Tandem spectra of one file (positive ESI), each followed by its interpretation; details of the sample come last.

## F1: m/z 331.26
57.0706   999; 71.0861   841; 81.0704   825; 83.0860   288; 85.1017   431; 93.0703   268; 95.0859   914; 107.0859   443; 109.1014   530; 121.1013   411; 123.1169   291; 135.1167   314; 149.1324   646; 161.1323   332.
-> Low-mass fragments fit 149.1324 C11H17+, 109.1014 C8H13+, 107.0859 C8H11+, 95.0859 C7H11+, 93.0703 C7H9+, 85.1017 C6H13+, 83.0860 C6H11+, 81.0704 C6H9+. Retention time: 6.0 min.

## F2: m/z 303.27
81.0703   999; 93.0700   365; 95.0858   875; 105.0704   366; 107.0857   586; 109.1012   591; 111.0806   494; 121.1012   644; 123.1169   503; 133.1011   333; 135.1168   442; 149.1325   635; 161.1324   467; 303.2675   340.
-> Low-mass fragments fit 149.1325 C11H17+, 111.0806 C7H11O+, 109.1012 C8H13+, 107.0857 C8H11+, 105.0704 C8H9+, 95.0858 C7H11+, 93.0700 C7H9+, 81.0703 C6H9+. Retention time: 5.9 min.

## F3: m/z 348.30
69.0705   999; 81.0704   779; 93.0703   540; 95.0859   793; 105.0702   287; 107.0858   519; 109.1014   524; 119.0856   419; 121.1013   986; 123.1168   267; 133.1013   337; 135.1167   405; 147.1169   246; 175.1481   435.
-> Low-mass fragments fit 119.0856 C9H11+, 109.1014 C8H13+, 107.0858 C8H11+, 105.0702 C8H9+, 95.0859 C7H11+, 93.0703 C7H9+, 81.0704 C6H9+. Retention time: 7.2 min.

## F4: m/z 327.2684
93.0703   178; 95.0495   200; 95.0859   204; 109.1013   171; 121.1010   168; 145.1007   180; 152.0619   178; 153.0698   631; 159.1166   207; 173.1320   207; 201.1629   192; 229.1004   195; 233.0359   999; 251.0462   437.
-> Low-mass fragments fit 109.1013 C8H13+, 95.0859 C7H11+, 95.0495 C6H7O+, 93.0703 C7H9+. Retention time: 5.5 min.

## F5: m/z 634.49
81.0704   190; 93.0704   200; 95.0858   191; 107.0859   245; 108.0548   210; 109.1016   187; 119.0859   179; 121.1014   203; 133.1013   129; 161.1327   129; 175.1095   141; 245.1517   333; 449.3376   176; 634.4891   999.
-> Low-mass fragments fit 119.0859 C9H11+, 109.1016 C8H13+, 107.0859 C8H11+, 95.0858 C7H11+, 93.0704 C7H9+, 81.0704 C6H9+. Retention time: 8.3 min.

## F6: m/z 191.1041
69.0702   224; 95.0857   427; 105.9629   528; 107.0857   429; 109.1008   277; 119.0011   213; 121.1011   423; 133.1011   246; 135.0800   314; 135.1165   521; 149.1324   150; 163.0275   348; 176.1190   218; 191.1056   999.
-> Low-mass fragments fit 109.1008 C8H13+, 107.0857 C8H11+, 95.0857 C7H11+, 69.0702 C5H9+. Retention time: 5.9 min.

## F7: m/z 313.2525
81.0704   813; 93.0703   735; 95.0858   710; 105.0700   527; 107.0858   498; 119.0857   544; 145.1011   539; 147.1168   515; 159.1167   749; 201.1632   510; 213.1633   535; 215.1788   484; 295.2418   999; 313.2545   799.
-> Low-mass fragments fit 119.0857 C9H11+, 107.0858 C8H11+, 105.0700 C8H9+, 95.0858 C7H11+, 93.0703 C7H9+, 81.0704 C6H9+. Retention time: 5.5 min.

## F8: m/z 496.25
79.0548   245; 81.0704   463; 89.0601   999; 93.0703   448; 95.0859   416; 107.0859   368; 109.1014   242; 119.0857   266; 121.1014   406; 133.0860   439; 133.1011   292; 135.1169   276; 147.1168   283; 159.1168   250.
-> Low-mass fragments fit 119.0857 C9H11+, 109.1014 C8H13+, 107.0859 C8H11+, 95.0859 C7H11+, 93.0703 C7H9+, 89.0601 C4H9O2+, 81.0704 C6H9+, 79.0548 C6H7+. Possible markers: 89.0601 (polyethylene glycol unit). Retention time: 7.5 min.

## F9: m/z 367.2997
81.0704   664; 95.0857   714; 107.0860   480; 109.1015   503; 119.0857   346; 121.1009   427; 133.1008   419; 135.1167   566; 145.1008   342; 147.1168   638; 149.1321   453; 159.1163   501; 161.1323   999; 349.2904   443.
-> Low-mass fragments fit 119.0857 C9H11+, 109.1015 C8H13+, 107.0860 C8H11+, 95.0857 C7H11+, 81.0704 C6H9+. Retention time: 6.2 min.

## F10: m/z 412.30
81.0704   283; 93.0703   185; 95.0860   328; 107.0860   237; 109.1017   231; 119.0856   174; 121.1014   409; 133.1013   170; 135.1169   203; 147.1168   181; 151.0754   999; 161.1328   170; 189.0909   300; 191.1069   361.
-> Low-mass fragments fit 151.0754 C9H11O2+, 119.0856 C9H11+, 109.1017 C8H13+, 107.0860 C8H11+, 95.0860 C7H11+, 93.0703 C7H9+, 81.0704 C6H9+. Retention time: 7.2 min.

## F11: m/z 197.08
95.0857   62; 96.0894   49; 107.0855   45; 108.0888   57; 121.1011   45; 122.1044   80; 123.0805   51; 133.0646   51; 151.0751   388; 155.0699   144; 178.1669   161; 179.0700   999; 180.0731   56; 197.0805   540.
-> Low-mass fragments fit 133.0646 C9H9O+, 123.0805 C8H11O+, 95.0857 C7H11+. Retention time: 5.9 min.

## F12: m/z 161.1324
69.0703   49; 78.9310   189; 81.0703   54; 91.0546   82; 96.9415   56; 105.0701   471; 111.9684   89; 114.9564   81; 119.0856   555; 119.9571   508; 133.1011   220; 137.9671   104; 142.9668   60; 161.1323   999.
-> Low-mass fragments fit 119.0856 C9H11+, 105.0701 C8H9+, 91.0546 C7H7+, 81.0703 C6H9+, 69.0703 C5H9+. Retention time: 6.2 min.

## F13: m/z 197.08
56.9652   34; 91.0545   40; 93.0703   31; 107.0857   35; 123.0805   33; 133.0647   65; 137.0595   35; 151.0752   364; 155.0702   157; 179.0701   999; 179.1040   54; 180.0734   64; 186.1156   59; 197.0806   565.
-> Low-mass fragments fit 155.0702 C8H11O3+, 133.0647 C9H9O+. Retention time: 6.6 min.

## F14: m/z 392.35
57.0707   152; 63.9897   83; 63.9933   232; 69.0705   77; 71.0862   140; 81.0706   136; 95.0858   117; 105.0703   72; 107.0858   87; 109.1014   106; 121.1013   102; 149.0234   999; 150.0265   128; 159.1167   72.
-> Low-mass fragments fit 109.1014 C8H13+, 107.0858 C8H11+, 105.0703 C8H9+, 95.0858 C7H11+. Retention time: 7.2 min.

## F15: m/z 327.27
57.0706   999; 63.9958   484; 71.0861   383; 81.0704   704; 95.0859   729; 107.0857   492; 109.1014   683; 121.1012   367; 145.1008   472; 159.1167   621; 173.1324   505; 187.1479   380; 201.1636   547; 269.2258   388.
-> Low-mass fragments fit 173.1324 C13H17+, 109.1014 C8H13+, 107.0857 C8H11+, 95.0859 C7H11+, 81.0704 C6H9+. Retention time: 6.9 min.

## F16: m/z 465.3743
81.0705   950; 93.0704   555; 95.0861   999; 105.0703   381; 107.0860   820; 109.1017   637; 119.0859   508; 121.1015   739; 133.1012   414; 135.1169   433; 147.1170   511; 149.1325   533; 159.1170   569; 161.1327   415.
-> Low-mass fragments fit 149.1325 C11H17+, 119.0859 C9H11+, 109.1017 C8H13+, 107.0860 C8H11+, 105.0703 C8H9+, 95.0861 C7H11+. Retention time: 7.7 min.

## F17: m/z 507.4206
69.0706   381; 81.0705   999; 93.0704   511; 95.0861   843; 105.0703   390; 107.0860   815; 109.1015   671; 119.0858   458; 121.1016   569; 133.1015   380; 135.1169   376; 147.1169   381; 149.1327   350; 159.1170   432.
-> Low-mass fragments fit 149.1327 C11H17+, 119.0858 C9H11+, 109.1015 C8H13+, 107.0860 C8H11+, 105.0703 C8H9+, 95.0861 C7H11+, 93.0704 C7H9+. Retention time: 7.7 min.

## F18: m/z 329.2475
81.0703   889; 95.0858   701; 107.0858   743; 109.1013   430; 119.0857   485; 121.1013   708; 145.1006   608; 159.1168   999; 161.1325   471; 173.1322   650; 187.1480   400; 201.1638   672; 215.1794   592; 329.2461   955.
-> Low-mass fragments fit 173.1322 C13H17+, 119.0857 C9H11+, 109.1013 C8H13+, 107.0858 C8H11+, 95.0858 C7H11+, 81.0703 C6H9+. Retention time: 5.7 min.

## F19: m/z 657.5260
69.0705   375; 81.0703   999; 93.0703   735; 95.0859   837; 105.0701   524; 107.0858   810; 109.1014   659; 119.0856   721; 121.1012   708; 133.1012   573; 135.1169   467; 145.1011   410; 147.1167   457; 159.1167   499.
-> Low-mass fragments fit 119.0856 C9H11+, 109.1014 C8H13+, 107.0858 C8H11+, 105.0701 C8H9+, 95.0859 C7H11+, 93.0703 C7H9+, 81.0703 C6H9+. Retention time: 8.0 min.

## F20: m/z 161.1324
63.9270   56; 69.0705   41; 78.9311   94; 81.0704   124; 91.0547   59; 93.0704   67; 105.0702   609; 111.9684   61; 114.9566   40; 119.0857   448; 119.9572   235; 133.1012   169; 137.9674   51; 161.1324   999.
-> Low-mass fragments fit 119.0857 C9H11+, 105.0702 C8H9+, 93.0704 C7H9+, 91.0547 C7H7+, 81.0704 C6H9+. Retention time: 6.9 min.

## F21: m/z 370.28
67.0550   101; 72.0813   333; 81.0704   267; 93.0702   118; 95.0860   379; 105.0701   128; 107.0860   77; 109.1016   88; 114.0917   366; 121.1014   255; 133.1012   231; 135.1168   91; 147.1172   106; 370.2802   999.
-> Low-mass fragments fit 114.0917 C6H12NO+, 109.1016 C8H13+, 107.0860 C8H11+, 105.0701 C8H9+, 95.0860 C7H11+, 93.0702 C7H9+, 81.0704 C6H9+. Retention time: 6.8 min.

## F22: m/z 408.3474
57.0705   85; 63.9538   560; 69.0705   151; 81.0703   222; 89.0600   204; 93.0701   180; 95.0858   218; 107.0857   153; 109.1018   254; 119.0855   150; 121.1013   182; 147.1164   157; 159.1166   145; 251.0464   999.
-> Low-mass fragments fit 119.0855 C9H11+, 109.1018 C8H13+, 107.0857 C8H11+, 95.0858 C7H11+, 93.0701 C7H9+, 89.0600 C4H9O2+, 81.0703 C6H9+. Possible markers: 89.0600 (polyethylene glycol unit). Retention time: 6.9 min.

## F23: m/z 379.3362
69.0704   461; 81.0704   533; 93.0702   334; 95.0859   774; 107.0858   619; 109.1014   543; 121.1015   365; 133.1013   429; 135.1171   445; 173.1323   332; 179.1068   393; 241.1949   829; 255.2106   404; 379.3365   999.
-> Low-mass fragments fit 173.1323 C13H17+, 109.1014 C8H13+, 107.0858 C8H11+, 95.0859 C7H11+, 93.0702 C7H9+, 81.0704 C6H9+. Retention time: 7.8 min.

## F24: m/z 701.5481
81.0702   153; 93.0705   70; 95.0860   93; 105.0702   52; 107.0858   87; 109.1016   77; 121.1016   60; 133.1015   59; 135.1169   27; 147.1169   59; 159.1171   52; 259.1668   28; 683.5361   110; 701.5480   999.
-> Low-mass fragments fit 109.1016 C8H13+, 107.0858 C8H11+, 105.0702 C8H9+, 95.0860 C7H11+, 81.0702 C6H9+. Retention time: 8.2 min.

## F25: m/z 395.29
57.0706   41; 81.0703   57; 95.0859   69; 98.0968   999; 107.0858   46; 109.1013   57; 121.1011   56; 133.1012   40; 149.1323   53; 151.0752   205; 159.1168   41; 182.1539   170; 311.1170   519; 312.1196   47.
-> Low-mass fragments fit 149.1323 C11H17+, 109.1013 C8H13+, 98.0968 C6H12N+, 95.0859 C7H11+, 81.0703 C6H9+. Retention time: 7.2 min.

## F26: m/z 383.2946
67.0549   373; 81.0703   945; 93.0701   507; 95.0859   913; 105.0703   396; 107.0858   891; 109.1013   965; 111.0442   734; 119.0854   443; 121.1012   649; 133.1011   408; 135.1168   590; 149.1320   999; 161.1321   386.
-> Low-mass fragments fit 119.0854 C9H11+, 111.0442 C6H7O2+, 109.1013 C8H13+, 107.0858 C8H11+, 105.0703 C8H9+, 95.0859 C7H11+, 93.0701 C7H9+, 81.0703 C6H9+. Retention time: 6.5 min.

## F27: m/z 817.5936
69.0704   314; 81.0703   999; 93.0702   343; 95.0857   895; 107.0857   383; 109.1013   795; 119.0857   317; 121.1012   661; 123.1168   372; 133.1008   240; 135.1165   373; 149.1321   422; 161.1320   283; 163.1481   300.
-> Low-mass fragments fit 163.1481 C12H19+, 149.1321 C11H17+, 119.0857 C9H11+, 109.1013 C8H13+, 107.0857 C8H11+, 95.0857 C7H11+, 93.0702 C7H9+, 81.0703 C6H9+, 69.0704 C5H9+. Retention time: 8.4 min.

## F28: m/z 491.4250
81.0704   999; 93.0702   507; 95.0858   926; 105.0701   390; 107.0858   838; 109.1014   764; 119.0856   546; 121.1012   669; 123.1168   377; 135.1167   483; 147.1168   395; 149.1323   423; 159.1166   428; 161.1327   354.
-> Low-mass fragments fit 149.1323 C11H17+, 119.0856 C9H11+, 109.1014 C8H13+, 107.0858 C8H11+, 105.0701 C8H9+, 95.0858 C7H11+, 93.0702 C7H9+, 81.0704 C6H9+. Retention time: 7.9 min.

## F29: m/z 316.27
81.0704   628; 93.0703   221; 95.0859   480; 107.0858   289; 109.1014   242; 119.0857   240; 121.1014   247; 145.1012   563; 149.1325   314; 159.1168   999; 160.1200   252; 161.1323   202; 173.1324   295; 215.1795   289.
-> Low-mass fragments fit 109.1014 C8H13+, 107.0858 C8H11+, 95.0859 C7H11+, 93.0703 C7H9+, 81.0704 C6H9+. Retention time: 6.5 min.

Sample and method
Source: Euphorbiaceae
Instrument: Q-Exactive Plus
Preparation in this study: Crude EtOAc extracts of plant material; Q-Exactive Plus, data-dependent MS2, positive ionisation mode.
Sample: method: Q-Exactive Plus, ddMS2, positive mode; material: plant crude extract; setting: New Caledonia; extract: ethyl acetate
Dataset: New Caledonian Euphorbiaceae part1
Tags: euphorbiaceae, new-caledonia
